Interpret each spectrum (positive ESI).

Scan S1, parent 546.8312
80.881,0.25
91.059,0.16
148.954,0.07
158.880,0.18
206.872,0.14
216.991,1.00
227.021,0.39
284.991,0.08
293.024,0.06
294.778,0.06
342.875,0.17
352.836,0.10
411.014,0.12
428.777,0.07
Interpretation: Likely inorganic or metal-containing ion. A better scan would help confirm this. Estimated probability 0.77. Elutes at 8.2 min.

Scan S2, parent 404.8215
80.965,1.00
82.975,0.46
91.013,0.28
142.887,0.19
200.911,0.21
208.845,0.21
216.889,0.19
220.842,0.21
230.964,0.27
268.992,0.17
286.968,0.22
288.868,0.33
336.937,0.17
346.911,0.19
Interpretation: Likely inorganic or metal-containing ion. Estimated probability 0.65. Elutes at 8.2 min.

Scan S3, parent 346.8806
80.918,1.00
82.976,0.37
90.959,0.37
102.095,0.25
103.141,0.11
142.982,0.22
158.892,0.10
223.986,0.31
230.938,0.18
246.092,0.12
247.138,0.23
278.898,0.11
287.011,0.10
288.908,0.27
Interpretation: Likely inorganic or metal-containing ion. A better scan would help confirm this. Estimated probability 0.78. Elutes at 8.3 min.

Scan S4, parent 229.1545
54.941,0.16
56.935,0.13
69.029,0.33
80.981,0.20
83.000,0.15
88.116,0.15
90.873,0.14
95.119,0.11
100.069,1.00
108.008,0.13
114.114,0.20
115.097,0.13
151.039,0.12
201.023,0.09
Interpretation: Ion formula probably C11H21N2O3+. A better scan would help confirm this. Elutes at 8.4 min.

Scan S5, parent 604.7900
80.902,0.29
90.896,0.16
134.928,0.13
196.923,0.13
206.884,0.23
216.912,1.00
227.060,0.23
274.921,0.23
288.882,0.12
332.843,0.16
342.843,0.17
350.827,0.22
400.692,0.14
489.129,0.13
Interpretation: Likely inorganic or metal-containing ion. Estimated probability 0.65. Elutes at 8.4 min.

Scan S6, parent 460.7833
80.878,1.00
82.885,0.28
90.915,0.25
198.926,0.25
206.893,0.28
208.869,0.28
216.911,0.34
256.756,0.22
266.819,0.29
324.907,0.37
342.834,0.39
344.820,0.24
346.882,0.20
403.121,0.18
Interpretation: Likely inorganic or metal-containing ion. Estimated probability 0.65. Elutes at 8.6 min.

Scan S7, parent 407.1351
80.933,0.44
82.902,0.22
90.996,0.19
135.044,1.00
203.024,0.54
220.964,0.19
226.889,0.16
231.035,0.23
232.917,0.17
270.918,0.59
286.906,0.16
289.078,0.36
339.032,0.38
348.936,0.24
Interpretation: Ion formula probably C21H19N4O5+. Elutes at 8.6 min.

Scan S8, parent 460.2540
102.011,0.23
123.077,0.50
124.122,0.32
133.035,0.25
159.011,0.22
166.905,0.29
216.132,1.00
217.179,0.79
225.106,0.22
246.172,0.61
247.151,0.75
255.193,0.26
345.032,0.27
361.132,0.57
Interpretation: Ion formula probably C22H38NO9+. A better scan would help confirm this. Much of the strong signal is not assigned to this ion. Elutes at 8.6 min.

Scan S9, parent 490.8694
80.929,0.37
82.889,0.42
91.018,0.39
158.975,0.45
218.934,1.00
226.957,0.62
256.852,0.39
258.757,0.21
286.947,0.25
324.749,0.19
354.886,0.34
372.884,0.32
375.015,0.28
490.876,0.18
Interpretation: Likely inorganic or metal-containing ion. Estimated probability 0.65. Elutes at 8.6 min.

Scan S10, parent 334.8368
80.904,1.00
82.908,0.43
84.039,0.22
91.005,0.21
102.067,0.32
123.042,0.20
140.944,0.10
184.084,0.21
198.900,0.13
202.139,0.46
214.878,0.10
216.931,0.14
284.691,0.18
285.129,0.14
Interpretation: Likely inorganic or metal-containing ion. A better scan would help confirm this. Estimated probability 0.78. Elutes at 8.6 min.

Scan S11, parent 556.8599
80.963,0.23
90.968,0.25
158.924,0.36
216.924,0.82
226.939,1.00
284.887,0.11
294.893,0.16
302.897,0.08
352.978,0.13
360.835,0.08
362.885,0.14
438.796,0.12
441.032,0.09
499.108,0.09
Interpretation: Likely inorganic or metal-containing ion. Estimated probability 0.65. Elutes at 8.6 min.

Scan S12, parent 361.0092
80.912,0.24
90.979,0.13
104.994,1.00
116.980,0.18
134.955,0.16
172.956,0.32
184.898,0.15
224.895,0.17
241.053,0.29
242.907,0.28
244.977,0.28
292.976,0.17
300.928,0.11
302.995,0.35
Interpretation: Likely inorganic or metal-containing ion. A better scan would help confirm this. Estimated probability 0.78. Elutes at 8.6 min.

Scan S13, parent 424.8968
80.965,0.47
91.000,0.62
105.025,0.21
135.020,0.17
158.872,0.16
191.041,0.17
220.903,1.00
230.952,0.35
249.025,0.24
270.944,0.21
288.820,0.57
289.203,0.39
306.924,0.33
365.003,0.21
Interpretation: Likely inorganic or metal-containing ion. A better scan would help confirm this. Estimated probability 0.78. Elutes at 8.6 min.

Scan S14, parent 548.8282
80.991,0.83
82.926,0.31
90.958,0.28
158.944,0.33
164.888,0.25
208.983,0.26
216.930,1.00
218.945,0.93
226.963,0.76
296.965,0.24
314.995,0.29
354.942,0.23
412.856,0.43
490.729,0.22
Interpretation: Likely inorganic or metal-containing ion. Estimated probability 0.65. Elutes at 8.6 min.

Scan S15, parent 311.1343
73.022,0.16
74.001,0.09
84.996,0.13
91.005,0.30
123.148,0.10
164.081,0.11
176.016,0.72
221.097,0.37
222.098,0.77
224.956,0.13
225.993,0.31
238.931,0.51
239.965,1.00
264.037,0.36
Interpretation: Likely siloxane background ion. A better scan would help confirm this. Estimated probability 0.93. Elutes at 8.6 min.

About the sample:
Organism: Homo sapiens
Instrument: Orbitrap Eclipse
Sample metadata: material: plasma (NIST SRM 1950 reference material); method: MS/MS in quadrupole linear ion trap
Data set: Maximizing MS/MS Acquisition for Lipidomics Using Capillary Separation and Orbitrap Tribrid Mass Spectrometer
Tags: lipidomics, nanoLC, tribrid instrument
Repository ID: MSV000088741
